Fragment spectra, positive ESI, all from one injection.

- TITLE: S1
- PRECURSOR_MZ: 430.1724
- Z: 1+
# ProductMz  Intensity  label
394.1305  10
286.7626  8
281.1189  10
280.1177  100  C14H18NO5+
269.0841  8
264.1905  7
262.1071  15  C14H16NO4+
234.1122  28  C13H16NO3+
187.1083  11
166.0861  10  C9H12NO2+
140.0685  10
120.0807  11  C8H10N+
116.0699  9  C5H10NO2+
108.8945  6
90.9765  7
86.0964  30  C5H12N+
84.0810  7  C5H10N+
81.0697  7  C6H9+
81.0335  7  C5H5O+
73.0286  14  C3H5O2+
72.0810  24  C4H10N+
70.0654  45  C4H8N+
Result: Ion C19H28NO10+, likely [M+H]+ of C19H27NO10; structure open. (p = 0.89). Retention 52 s.

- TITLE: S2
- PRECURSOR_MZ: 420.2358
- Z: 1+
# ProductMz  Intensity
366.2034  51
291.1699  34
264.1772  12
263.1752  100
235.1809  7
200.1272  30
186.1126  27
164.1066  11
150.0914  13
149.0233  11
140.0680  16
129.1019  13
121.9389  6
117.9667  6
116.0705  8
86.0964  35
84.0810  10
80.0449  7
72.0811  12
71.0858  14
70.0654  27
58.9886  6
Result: Precursor loses 3 H2O to 366.2034. Fragments with one fitting formula: 116.0705 C5H10NO2+, 86.0964 C5H12N+, 84.0810 C5H10N+, 72.0811 C4H10N+, 71.0858 C5H11+, 70.0654 C4H8N+. Often a marker: 86.0964 (leucine or isoleucine immonium), 70.0654 (proline immonium); isomers are possible. Retention 52 s.

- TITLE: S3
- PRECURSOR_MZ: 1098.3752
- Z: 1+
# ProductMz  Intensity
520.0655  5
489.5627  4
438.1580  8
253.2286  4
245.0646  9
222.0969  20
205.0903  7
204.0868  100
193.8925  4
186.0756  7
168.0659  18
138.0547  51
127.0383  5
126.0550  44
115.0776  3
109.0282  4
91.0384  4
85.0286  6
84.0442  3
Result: Fragments with one fitting formula: 168.0659 C8H10NO3+, 85.0286 C4H5O2+. Retention 53 s.

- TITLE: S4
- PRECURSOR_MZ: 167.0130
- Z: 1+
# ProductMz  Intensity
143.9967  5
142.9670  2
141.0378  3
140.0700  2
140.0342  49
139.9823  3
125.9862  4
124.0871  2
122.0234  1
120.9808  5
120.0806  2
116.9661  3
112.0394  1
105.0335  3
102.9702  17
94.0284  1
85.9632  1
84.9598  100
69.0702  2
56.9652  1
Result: Likely calcium adduct ion: CaC5H7N2O2+. (p = 0.86). Retention 54 s.

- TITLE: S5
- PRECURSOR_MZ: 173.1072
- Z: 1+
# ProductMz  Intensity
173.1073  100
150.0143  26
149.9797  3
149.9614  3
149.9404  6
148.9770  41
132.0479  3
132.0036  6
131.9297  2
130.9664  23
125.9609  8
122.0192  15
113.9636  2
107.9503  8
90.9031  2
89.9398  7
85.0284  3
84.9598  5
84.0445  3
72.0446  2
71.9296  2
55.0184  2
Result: Tentative composition C11H13N2+. The call may need more than this one scan. Some main peaks are unassigned, so the spectrum may be mixed. Retention 54 s.

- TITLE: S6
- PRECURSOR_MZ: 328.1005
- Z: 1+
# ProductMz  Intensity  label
328.1001  100  C12H19NNaO8+ precursor
310.0900  9  C12H17NNaO7+
268.0789  31  C10H15NNaO6+
264.8730  5
250.0682  15  C10H13NNaO5+
246.0970  3  C10H16NO6+
214.1190  3
186.1243  8
163.1998  3
133.0315  18
129.1019  3
127.0871  3
116.0707  11  C5H10NO2+
114.0552  3  C5H8NO2+
110.0712  4
98.9843  3
89.0597  3  C4H9O2+
86.0966  13  C5H12N+
84.0808  14  C5H10N+
84.0444  4  C4H6NO+
72.0811  10  C4H10N+
70.0656  16  C4H8N+
Result: Ion C12H19NNaO8+, likely [M+Na]+ of C12H19NO8; structure open. (p = 0.72). Retention 54 s.

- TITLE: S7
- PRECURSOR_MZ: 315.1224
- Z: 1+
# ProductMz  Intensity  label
287.8870  1
232.9289  1
203.1028  1
201.1231  4
173.1283  5
169.0972  1
150.0633  8
149.0598  100  C9H9O2+ (piece *CCOC(=O)c1ccccc1)
140.0704  1
130.0653  2
129.1019  3
116.0705  16
110.0712  4
105.0336  16  C7H5O+ benzoyl
86.0964  9
84.0809  4
84.0445  2
72.0811  5
70.0655  9
Result: Likely Diethylene glycol dibenzoate, O=C(OCCOCCOC(=O)c1ccccc1)c1ccccc1 (C18H18O5, [M+H]+). This scan alone may not settle the call. (p = 0.78). Retention 54 s.
Chance of each structure for C18H18O5 [M+H]+: 0.78 Diethylene glycol dibenzoate, O=C(OCCOCCOC(=O)c1ccccc1)c1ccccc1 | 0.22 none of these

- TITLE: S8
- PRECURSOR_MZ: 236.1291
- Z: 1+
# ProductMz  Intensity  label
236.1281  100  C13H18NO3+ precursor
220.1332  57
213.9231  63
203.9388  8
201.9225  17
195.9588  8
183.9123  18
179.1066  18  C11H15O2+
177.0549  9  C10H9O3+
149.0598  27  C9H9O2+
136.0616  9
132.0475  8
129.1021  18
113.9632  9
105.0698  48  C8H9+
90.9765  25
86.0966  30  C5H12N+
84.0809  27  C5H10N+
72.0810  42  C4H10N+
70.0655  20  C4H8N+
57.0704  26  C4H9+
55.9349  28
Result: Tentative composition C13H18NO3+. This scan alone may not settle the call. (p = 0.75). Retention 55 s.
Chance of each structure for C13H17NO3 [M+H]+: 0.17 Phe-C4:0, CCCC(=O)NC(Cc1ccccc1)C(=O)O | 0.04 2-(2-methylpropanoylamino)-3-phenylpropanoic acid, CC(C)C(=O)NC(Cc1ccccc1)C(=O)O | 0.79 none of these

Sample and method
Sample origin: Mus musculus
Mass spectrometer: Q Exactive
Run details: material: feces; method: C18 UHPLC, Q Exactive, positive mode; strain: C57BL/6N
Title: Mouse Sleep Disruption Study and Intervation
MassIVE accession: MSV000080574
